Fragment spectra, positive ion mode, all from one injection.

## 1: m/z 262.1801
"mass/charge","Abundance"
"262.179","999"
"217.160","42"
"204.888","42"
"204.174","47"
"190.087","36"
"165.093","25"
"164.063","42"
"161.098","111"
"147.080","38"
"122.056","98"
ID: Ion formula probably C16H24NO2+. Retention 13.5 min.

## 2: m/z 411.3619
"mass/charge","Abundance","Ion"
"411.360","999","C29H47O+ precursor"
"327.270","13",""
"175.113","12",""
"109.064","56","C7H9O+"
"98.068","15",""
"97.102","27",""
"97.064","69","C6H9O+"
"84.087","19",""
"83.085","177","C6H11+"
"81.069","11",""
ID: Ion formula probably C29H47O+. Another ion of the same compound would help confirm this. Retention 13.5 min.

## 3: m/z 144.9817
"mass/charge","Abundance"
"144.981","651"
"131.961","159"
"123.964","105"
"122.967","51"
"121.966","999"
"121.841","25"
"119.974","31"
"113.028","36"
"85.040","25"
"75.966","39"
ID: Reads as inorganic or metal-containing ion. Retention 13.8 min.

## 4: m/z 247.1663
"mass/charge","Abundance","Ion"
"247.166","336","C12H19N6+ precursor"
"221.109","82",""
"188.132","98",""
"186.914","90",""
"176.995","121",""
"153.978","109",""
"148.088","273",""
"133.088","90",""
"124.086","999","C6H10N3+"
"88.072","121",""
ID: Ion formula probably C12H19N6+. A better scan would help confirm this. Retention 14.2 min.

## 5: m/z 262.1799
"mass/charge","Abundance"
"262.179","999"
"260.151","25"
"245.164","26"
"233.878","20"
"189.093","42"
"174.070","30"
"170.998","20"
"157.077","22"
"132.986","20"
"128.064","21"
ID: C16H24NO2+; most likely C16H23NO2 as [M+H]+. No structure assigned. Retention 14.5 min.

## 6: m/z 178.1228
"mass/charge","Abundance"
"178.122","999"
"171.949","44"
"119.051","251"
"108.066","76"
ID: Ion formula probably C11H16NO+. Retention 14.5 min.

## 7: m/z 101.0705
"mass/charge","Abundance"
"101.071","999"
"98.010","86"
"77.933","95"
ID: Ion formula probably C4H9N2O+. A better scan would help confirm this. Retention 14.6 min.

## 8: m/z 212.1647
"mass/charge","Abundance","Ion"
"212.165","579","C12H22NO2+ precursor"
"210.107","35",""
"170.191","203",""
"131.087","81",""
"131.030","30",""
"130.086","999","C6H12NO2+ loss of C6H10"
"129.049","48",""
"119.062","40",""
"112.054","32",""
"83.084","81",""
ID: The ion is C12H22NO2+. A better scan would help confirm this. Retention 14.6 min.
Chance of each structure for C12H21NO2 [M+H]+: 1-cyclohexylpiperidine-2-carboxylic acid, O=C(O)C1CCCCN1C1CCCCC1: 0.22 | 1-(cyclohexylamino)cyclopentane-1-carboxylic acid, O=C(O)C1(NC2CCCCC2)CCCC1: 0.18 | cyclohexyl piperidine-2-carboxylate, O=C(OC1CCCCC1)C1CCCCN1: 0.04 | other: 0.56

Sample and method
Source: Mus musculus
MS platform: Bruker impact HD (Q-TOF)
Study design: Untargeted metabolomics of maternal and fetal samples from mice at embryonic day 15.5 in a maternal immune stimulation (MIA) pregnancy model.
Sample: time: embryonic day 15.5
Study: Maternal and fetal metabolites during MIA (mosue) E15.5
Tags: pregnancy, microbiome, fetomaternal, E15.5
